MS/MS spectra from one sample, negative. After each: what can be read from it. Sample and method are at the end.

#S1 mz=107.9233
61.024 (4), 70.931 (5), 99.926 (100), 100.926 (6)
Likely inorganic or metal-containing ion. Confidence 0.65. Observed at 4.8 min. Collision energy 40.

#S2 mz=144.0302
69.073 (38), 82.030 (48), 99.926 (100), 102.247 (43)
Tentative composition C5H6NO4-. Some main peaks are unassigned, so the spectrum may be mixed. The spectrum may be mixed. Observed at 4.8 min. Collision energy 40.

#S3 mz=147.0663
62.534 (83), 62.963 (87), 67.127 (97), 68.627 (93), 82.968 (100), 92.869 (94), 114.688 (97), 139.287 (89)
Ion formula C6H11O4-; adduct and structure open. Some main peaks are unassigned, so the spectrum may be mixed. Observed at 4.8 min. Collision energy 40.

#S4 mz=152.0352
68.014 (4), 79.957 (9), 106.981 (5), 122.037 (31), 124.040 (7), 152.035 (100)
Neutral losses: CO to 124.040. Likely formula C7H7NO3 ([M-H]-, ion C7H6NO3-). Observed at 4.8 min. Collision energy 40.

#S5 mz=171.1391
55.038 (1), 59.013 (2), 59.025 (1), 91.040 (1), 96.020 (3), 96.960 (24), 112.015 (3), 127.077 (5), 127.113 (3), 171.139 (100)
Tentative composition C10H19O2-. The call may need more than this one scan. Observed at 4.8 min. Collision energy 40.

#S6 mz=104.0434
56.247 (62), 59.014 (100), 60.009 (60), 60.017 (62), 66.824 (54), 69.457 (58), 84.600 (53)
Ion formula C4H7O3-; adduct and structure open. The selected precursor is its M+1 isotope peak. Observed at 4.8 min. Collision energy 40.

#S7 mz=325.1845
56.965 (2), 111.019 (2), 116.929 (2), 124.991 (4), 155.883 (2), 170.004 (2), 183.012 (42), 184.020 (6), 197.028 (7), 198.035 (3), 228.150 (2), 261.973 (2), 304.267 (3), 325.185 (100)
[M-H]- of C18H30O3S; a weak lead is 4-dodecan-6-ylbenzenesulfonic acid, CCCCCCC(CCCCC)c1ccc(S(=O)(=O)O)cc1 or something close to it. Confidence 0.52. Observed at 4.8 min. Collision energy 40.
Ranked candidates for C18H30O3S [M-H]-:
- 4-dodecan-3-ylbenzenesulfonic acid, CCCCCCCCCC(CC)c1ccc(S(=O)(=O)O)cc1 (0.30)
- 4-dodecan-2-ylbenzenesulfonic acid, CCCCCCCCCCC(C)c1ccc(S(=O)(=O)O)cc1 (0.09)
- 4-dodecan-6-ylbenzenesulfonic acid, CCCCCCC(CCCCC)c1ccc(S(=O)(=O)O)cc1 (0.03)
- 4-(4,6,8-trimethylnonan-3-yl)benzenesulfonic acid, CCC(c1ccc(S(=O)(=O)O)cc1)C(C)CC(C)CC(C)C (0.03)
- not listed (0.55)

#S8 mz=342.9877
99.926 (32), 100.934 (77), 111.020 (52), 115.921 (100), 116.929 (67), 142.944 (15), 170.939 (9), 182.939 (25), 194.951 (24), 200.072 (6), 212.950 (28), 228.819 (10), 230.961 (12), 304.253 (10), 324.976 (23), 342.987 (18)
Likely inorganic or metal-containing ion. Confidence 0.80. Observed at 4.8 min. Collision energy 40.

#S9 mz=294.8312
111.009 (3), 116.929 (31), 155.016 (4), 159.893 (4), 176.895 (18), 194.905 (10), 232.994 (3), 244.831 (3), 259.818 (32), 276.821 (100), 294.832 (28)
Likely inorganic or metal-containing ion. Confidence 0.80. Observed at 4.8 min. Collision energy 40.

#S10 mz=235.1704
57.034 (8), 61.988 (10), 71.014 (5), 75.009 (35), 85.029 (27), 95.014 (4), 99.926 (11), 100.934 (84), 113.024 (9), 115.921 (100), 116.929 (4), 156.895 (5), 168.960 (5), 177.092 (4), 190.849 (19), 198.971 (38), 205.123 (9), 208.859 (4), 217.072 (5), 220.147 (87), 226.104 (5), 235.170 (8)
Likely formula C15H24O2 ([M-H]-, ion C15H23O2-). Some main peaks are unassigned, so the spectrum may be mixed. The spectrum may be mixed. Observed at 4.9 min. Collision energy 40.

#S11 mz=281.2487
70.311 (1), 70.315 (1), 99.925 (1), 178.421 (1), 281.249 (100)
Tentative composition C18H33O2-. This scan alone may not settle the call. Observed at 4.9 min. Collision energy 40.

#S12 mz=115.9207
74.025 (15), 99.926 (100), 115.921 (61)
Likely inorganic or metal-containing ion. Confidence 0.65. The spectrum may be mixed. Observed at 4.9 min. Collision energy 40.

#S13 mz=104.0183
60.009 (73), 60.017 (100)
Ion formula C2H3N2O3-; adduct and structure open. The selected precursor is its M+1 isotope peak. The spectrum may be mixed. Observed at 4.9 min. Collision energy 40.

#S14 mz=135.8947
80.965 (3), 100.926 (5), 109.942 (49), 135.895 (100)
Likely inorganic or metal-containing ion. This scan alone may not settle the call. Confidence 0.78. The spectrum may be mixed. Observed at 4.9 min. Collision energy 40.

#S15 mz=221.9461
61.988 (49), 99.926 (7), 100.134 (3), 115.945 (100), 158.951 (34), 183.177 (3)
Likely inorganic or metal-containing ion. Confidence 0.80. Observed at 4.9 min. Collision energy 40.

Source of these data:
MS platform: Thermo Q Exactive HF-X Orbitrap
Run type: pooled QC
Method: negative ion data-dependent MS/MS
This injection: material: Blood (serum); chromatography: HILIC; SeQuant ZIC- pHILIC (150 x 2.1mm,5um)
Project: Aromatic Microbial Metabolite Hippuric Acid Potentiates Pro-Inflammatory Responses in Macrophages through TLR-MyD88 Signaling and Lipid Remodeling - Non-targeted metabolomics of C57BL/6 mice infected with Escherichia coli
